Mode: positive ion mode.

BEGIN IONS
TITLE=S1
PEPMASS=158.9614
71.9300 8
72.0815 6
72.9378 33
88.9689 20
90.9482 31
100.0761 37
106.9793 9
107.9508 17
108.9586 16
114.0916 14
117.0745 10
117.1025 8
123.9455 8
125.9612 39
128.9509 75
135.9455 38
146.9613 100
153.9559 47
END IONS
Likely inorganic or metal-containing ion. (p = 0.80). tR 214 s.

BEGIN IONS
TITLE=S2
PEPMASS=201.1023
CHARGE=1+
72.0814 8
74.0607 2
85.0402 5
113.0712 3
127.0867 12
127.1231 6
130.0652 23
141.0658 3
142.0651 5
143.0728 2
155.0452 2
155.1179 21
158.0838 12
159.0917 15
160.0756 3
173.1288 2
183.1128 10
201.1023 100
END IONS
Tentatively N-(quinolin-4-ylmethyl)acetamide, CC(=O)NCc1ccnc2ccccc12 or a related isomer (C12H12N2O, [M+H]+). (p = 0.50). tR 216 s.
Candidates for C12H12N2O [M+H]+, with the chance of each: N-(quinolin-4-ylmethyl)acetamide, CC(=O)NCc1ccnc2ccccc12: 0.35; not listed: 0.65
Peak assignments: 201.1023 precursor; 160.0756 C10H10NO+ loss of C2H3N; 159.0917 C10H11N2+ loss of C2H2O; 158.0838 C10H10N2+•; 142.0651 C10H8N+ loss of C2H5NO; 130.0652 C9H8N+ loss of C3H5NO; 113.0712 C5H9N2O+ loss of C7H4; 85.0402 C3H5N2O+ loss of C9H8; 74.0607 C3H8NO+ loss of C9H5N

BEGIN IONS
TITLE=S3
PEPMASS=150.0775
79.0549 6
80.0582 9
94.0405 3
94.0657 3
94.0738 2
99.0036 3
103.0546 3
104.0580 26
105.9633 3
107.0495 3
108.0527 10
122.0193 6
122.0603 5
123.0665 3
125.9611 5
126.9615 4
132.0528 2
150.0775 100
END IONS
Tentative composition C6H8N5+. This scan alone may not settle the call. tR 216 s.

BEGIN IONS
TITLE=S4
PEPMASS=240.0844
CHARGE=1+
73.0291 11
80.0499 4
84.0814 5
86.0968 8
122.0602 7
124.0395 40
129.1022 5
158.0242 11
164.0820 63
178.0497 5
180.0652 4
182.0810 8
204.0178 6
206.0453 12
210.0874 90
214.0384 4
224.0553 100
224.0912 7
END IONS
Tentative composition C9H15NNaO5+. This ion alone may not settle the call. tR 217 s.

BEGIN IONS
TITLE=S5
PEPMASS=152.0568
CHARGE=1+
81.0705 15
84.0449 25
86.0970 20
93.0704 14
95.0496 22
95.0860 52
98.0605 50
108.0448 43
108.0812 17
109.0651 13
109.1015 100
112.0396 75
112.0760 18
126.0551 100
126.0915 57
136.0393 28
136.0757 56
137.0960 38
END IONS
Tentative composition C5H6N5O+. This scan alone may not settle the call. Some main peaks are unassigned, so the spectrum may be mixed. tR 220 s.

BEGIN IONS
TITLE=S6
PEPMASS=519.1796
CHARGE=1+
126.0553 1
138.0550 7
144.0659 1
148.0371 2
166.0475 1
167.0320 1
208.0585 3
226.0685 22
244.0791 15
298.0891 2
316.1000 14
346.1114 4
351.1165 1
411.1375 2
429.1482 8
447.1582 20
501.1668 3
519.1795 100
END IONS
[M+Na]+ of C19H32N2O13, probably (NAG)(NAM)-None, CC(=O)NC1C(OC2C(CO)OC(O)C(NC(C)=O)C2OC(C)C(=O)O)OC(CO)C(O)C1O. Class: Organooxygen compounds. (p = 0.75). tR 221 s.
Candidates for C19H32N2O13 [M+Na]+, with the chance of each: (NAG)(NAM)-None, CC(=O)NC1C(OC2C(CO)OC(O)C(NC(C)=O)C2OC(C)C(=O)O)OC(CO)C(O)C1O: 0.75; CC(=O)NC(C=O)C(OC(C)C(=O)O)C(OC1OC(CO)C(O)C(O)C1NC(C)=O)C(O)CO: 0.10; beta-MurNAc-(1->4)-GlcpNAc, CC(=O)NC1C(O)OC(CO)C(OC2OC(CO)C(O)C(OC(C)C(=O)O)C2NC(C)=O)C1O: 0.03; not listed: 0.12
Peak assignments: 519.1795 precursor; 447.1582 C16H28N2NaO11+ loss of C3H4O2; 429.1482 C16H26N2NaO10+ loss of C3H6O3; 411.1375 C16H24N2NaO9+ loss of C3H8O4; 351.1165 C14H20N2NaO7+ loss of C5H12O6; 346.1114 C12H21NNaO9+ loss of C7H11NO4; 316.1000 C11H19NNaO8+; 244.0791 C8H15NNaO6+; 226.0685 C8H13NNaO5+; 208.0585 C8H11NNaO4+; 167.0320 C6H8NaO4+; 166.0475 C6H9NNaO3+; 148.0371 C6H7NNaO2+; 144.0659 C6H10NO3+; 138.0550 C7H8NO2+; 126.0553 C6H8NO2+

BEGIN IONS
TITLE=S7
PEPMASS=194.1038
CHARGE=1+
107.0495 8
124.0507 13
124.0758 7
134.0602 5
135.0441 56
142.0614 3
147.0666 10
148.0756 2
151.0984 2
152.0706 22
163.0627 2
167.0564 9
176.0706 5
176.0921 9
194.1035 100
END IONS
Tentative composition C8H12N5O+. tR 222 s.

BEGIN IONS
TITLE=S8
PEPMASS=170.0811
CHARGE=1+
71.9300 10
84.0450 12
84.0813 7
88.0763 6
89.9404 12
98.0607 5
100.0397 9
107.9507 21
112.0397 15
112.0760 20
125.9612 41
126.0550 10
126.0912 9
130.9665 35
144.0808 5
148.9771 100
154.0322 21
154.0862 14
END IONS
Tentative composition C8H12NO3+. Some main peaks are unassigned, so the spectrum may be mixed. tR 223 s.

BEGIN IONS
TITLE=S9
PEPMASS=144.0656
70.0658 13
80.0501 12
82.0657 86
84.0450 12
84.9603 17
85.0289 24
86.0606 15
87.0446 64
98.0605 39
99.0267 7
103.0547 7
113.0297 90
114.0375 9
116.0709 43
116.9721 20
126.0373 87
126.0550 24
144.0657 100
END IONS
The ion is C6H10NO3+. (p = 1.00). tR 223 s.
Peak assignments: 144.0657 precursor; 126.0550 C6H8NO2+ loss of H2O; 116.0709 C5H10NO2+ loss of CO; 98.0605 C5H8NO+ loss of CH2O2; 87.0446 C4H7O2+ loss of C2H3NO; 86.0606 C4H8NO+ loss of C2H2O2; 85.0289 C4H5O2+ loss of C2H5NO; 84.0450 C4H6NO+ loss of C2H4O2; 82.0657 C5H8N+ loss of CH2O3; 80.0501 C5H6N+ loss of CH2O2 + H2O; 70.0658 C4H8N+ loss of C2H2O3

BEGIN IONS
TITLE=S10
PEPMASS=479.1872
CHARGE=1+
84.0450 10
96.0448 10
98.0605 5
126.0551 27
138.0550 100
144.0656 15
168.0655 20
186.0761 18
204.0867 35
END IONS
Likely (NAG)(NAM)-None, CC(=O)NC1C(OC2C(CO)OC(O)C(NC(C)=O)C2OC(C)C(=O)O)OC(CO)C(O)C1O or a close isomer (C19H32N2O13, [M+H-H2O]+). Class: Organooxygen compounds. (p = 0.82). tR 224 s.
Candidates, with the chance of each: (NAG)(NAM)-None, CC(=O)NC1C(OC2C(CO)OC(O)C(NC(C)=O)C2OC(C)C(=O)O)OC(CO)C(O)C1O as [M+H-H2O]+: 0.26; (NAG)(anNAM)-None, CC(=O)NC1C(OC2C3COC(O3)C(NC(C)=O)C2OC(C)C(=O)O)OC(CO)C(O)C1O as [M+H]+: 0.07; beta-MurNAc-(1->4)-GlcpNAc, CC(=O)NC1C(O)OC(CO)C(OC2OC(CO)C(O)C(OC(C)C(=O)O)C2NC(C)=O)C1O as [M+H-H2O]+: 0.07; CC(=O)NC1C(OC(=O)C(C)OC2C(O)C(CO)OC(O)C2NC(C)=O)OC(CO)C(O)C1O as [M+H-H2O]+: 0.03; not listed: 0.57
Peak assignments: 204.0867 C8H14NO5+; 186.0761 C8H12NO4+; 168.0655 C8H10NO3+; 144.0656 C6H10NO3+; 138.0550 C7H8NO2+; 126.0551 C6H8NO2+; 98.0605 C5H8NO+; 96.0448 C5H6NO+; 84.0450 C4H6NO+

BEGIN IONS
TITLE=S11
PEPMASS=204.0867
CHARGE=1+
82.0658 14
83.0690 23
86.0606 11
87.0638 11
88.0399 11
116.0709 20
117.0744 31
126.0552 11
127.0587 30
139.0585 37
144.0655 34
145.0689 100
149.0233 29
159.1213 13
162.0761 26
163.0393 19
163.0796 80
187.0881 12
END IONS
The ion is C8H14NO5+. This scan alone may not settle the call. Some main peaks are unassigned, so the spectrum may be mixed. tR 224 s.

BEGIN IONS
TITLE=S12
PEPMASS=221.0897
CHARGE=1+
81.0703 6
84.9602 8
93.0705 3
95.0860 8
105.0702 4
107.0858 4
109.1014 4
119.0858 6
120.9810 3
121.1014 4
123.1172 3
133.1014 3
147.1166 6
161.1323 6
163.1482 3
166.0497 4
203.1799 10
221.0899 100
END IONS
Tentative composition C9H14N2NaO3+. This ion alone may not settle the call. tR 225 s.

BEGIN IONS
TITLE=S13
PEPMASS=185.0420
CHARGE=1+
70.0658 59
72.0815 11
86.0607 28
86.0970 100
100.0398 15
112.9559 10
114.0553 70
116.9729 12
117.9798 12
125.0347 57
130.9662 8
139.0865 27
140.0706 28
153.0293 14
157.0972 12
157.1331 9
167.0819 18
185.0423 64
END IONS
Likely inorganic or metal-containing ion. This scan alone may not settle the call. (p = 0.78). tR 227 s.

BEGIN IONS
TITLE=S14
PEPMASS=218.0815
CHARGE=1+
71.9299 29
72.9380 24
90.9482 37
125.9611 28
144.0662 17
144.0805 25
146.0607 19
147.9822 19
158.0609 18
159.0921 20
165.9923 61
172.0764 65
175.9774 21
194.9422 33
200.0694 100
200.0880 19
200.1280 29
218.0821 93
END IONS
The ion is C12H12NO3+. This scan alone may not settle the call. Some main peaks are unassigned, so the spectrum may be mixed. tR 228 s.

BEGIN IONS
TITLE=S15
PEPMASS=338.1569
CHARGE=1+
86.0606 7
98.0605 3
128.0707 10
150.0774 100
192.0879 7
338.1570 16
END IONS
Ion C13H20N7O4+, likely [M+H]+ of C13H19N7O4; structure open. (p = 0.82). tR 229 s.
Peak assignments: 338.1570 precursor; 192.0879 C8H10N5O+ loss of C5H10N2O3; 150.0774 C6H8N5+ loss of C7H12N2O4; 128.0707 C6H10NO2+; 86.0606 C4H8NO+

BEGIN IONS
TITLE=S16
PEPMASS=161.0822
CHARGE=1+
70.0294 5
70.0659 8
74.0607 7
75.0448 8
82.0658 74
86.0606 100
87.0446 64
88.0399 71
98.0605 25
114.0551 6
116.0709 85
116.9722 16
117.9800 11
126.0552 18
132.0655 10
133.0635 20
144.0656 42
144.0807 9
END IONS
Small ions: 144.0807 C10H10N+, 98.0605 C5H8NO+, 87.0446 C4H7O2+, 86.0606 C4H8NO+. No confident formula. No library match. tR 229 s.

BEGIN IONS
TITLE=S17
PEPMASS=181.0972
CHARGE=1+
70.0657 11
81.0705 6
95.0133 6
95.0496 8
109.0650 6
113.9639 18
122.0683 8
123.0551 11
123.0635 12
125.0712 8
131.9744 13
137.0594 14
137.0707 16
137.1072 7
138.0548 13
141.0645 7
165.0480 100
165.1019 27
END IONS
Tentative composition C9H13N2O2+. This scan alone may not settle the call. Some main peaks are unassigned, so the spectrum may be mixed. tR 230 s.

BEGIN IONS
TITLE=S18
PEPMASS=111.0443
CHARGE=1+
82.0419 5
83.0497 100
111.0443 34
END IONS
Ion C6H7O2+, likely [M+H]+ of C6H6O2; structure open. (p = 0.82). tR 230 s.
Candidates for C6H6O2 [M+H]+, with the chance of each: Hydroquinone, Oc1ccc(O)cc1: 0.09; Resorcinol, Oc1cccc(O)c1: 0.06; Catechol, Oc1ccccc1O: 0.06; 5-Methylfurfural, Cc1ccc(C=O)o1: 0.04; not listed: 0.75
Peak assignments: 111.0443 precursor; 83.0497 C5H7O+ loss of CO

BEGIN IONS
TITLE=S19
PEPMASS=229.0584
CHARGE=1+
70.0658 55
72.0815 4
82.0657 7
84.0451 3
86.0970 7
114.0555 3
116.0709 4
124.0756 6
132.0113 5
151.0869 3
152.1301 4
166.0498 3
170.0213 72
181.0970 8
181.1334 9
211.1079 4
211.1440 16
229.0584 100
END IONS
Tentative composition C10H10N2NaO3+. This spectrum alone may not be enough to confirm it. (p = 0.59). tR 231 s.
Peak assignments: 229.0584 precursor; 170.0213 C8H5NNaO2+ loss of C2H5NO; 166.0498 C8H8NO3+ loss of C2H2NNa; 124.0756 C7H10NO+ loss of C3NNaO2; 114.0555 C5H8NO2+ loss of C5H2NNaO; 84.0451 C4H6NO+ loss of C6H4NNaO2; 82.0657 C5H8N+ loss of C5H2NNaO3; 70.0658 C4H8N+ loss of C6H2NNaO3

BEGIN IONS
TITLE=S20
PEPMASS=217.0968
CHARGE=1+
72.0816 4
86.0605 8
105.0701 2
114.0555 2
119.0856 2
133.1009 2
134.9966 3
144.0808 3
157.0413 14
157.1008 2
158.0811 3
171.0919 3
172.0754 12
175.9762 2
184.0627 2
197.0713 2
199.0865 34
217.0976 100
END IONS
Tentative composition C12H13N2O2+. (p = 0.63). tR 231 s.
Peak assignments: 217.0976 precursor; 199.0865 C12H11N2O+ loss of H2O; 172.0754 C11H10NO+ loss of CH3NO; 171.0919 C11H11N2+ loss of CH2O2; 144.0808 C10H10N+ loss of C2H3NO2; 133.1009 C10H13+ loss of C2N2O2; 119.0856 C9H11+ loss of C3H2N2O2; 114.0555 C5H8NO2+ loss of C7H5N; 105.0701 C8H9+ loss of C4H4N2O2; 86.0605 C4H8NO+ loss of C8H5NO

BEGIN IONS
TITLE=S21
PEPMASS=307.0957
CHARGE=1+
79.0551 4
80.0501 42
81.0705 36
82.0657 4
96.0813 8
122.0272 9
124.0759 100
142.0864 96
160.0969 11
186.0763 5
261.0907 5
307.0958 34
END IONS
Ion C11H19N2O6S+, likely [M+H]+ of C11H18N2O6S; structure open. Class: Carboxylic acids and derivatives. (p = 0.87). tR 232 s.
Peak assignments: 307.0958 precursor; 261.0907 C10H17N2O4S+ loss of CH2O2; 186.0763 C8H12NO4+ loss of C3H7NO2S; 160.0969 C7H14NO3+ loss of C4H5NO3S; 142.0864 C7H12NO2+ loss of C4H7NO4S; 124.0759 C7H10NO+ loss of C4H9NO5S; 122.0272 C3H8NO2S+ loss of C8H11NO4; 96.0813 C6H10N+; 81.0705 C6H9+; 80.0501 C5H6N+; 79.0551 C6H7+

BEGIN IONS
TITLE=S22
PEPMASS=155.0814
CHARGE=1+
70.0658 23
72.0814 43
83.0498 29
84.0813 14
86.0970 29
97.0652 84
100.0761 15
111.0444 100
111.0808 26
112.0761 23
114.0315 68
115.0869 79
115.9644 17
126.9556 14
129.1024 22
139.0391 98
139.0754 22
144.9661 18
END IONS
Tentative composition C7H11N2O2+. (p = 0.86). tR 232 s.
Peak assignments: 112.0761 C6H10NO+ loss of HNCO; 111.0444 C6H7O2+ loss of CH4N2; 100.0761 C5H10NO+ loss of C2HNO; 97.0652 C6H9O+ loss of CH2N2O; 84.0813 C5H10N+ loss of C2HNO2; 83.0498 C5H7O+ loss of C2H4N2O; 72.0814 C4H10N+ loss of C3HNO2; 70.0658 C4H8N+ loss of C3H3NO2

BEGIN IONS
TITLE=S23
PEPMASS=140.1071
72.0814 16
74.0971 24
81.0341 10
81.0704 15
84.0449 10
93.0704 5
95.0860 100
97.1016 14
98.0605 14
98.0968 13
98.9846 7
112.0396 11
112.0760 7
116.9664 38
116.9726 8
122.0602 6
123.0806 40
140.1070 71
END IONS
Ion C8H14NO+, likely [M+H]+ of C8H13NO; structure open. (p = 0.86). tR 238 s.
Peak assignments: 140.1070 precursor; 123.0806 C8H11O+ loss of NH3; 112.0760 C6H10NO+ loss of C2H4; 98.0968 C6H12N+ loss of C2H2O; 98.0605 C5H8NO+ loss of C3H6; 97.1016 C7H13+ loss of HNCO; 95.0860 C7H11+ loss of CH3NO; 93.0704 C7H9+ loss of CH5NO; 84.0449 C4H6NO+ loss of C4H8; 81.0704 C6H9+ loss of C2H5NO; 81.0341 C5H5O+ loss of C3H9N; 74.0971 C4H12N+ loss of C4H2O; 72.0814 C4H10N+ loss of C4H4O

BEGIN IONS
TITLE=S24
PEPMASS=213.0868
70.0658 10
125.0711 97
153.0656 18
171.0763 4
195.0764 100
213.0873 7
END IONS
Tentatively O=C(O)CC1NC(=O)C2CCCN2C1=O or a related isomer (C9H12N2O4, [M+H]+). Class: Carboxylic acids and derivatives. (p = 0.57). tR 239 s.
Candidates for C9H12N2O4 [M+H]+, with the chance of each: O=C(O)CC1NC(=O)C2CCCN2C1=O: 0.57; not listed: 0.43
Peak assignments: 213.0873 precursor; 195.0764 C9H11N2O3+ loss of H2O; 153.0656 C7H9N2O2+ loss of C2H4O2; 125.0711 C6H9N2O+ loss of C3H4O3; 70.0658 C4H8N+ loss of C5H5NO4

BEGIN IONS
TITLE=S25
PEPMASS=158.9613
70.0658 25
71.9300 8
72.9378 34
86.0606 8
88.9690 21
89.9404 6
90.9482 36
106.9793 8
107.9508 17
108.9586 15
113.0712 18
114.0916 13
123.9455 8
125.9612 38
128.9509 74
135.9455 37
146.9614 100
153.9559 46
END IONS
Likely inorganic or metal-containing ion. (p = 0.80). tR 239 s.

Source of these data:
Species: Streptomyces scabies
MS platform: Q Exactive
Medium: MYM
Genotype: wild type
Extract: methanol
Study: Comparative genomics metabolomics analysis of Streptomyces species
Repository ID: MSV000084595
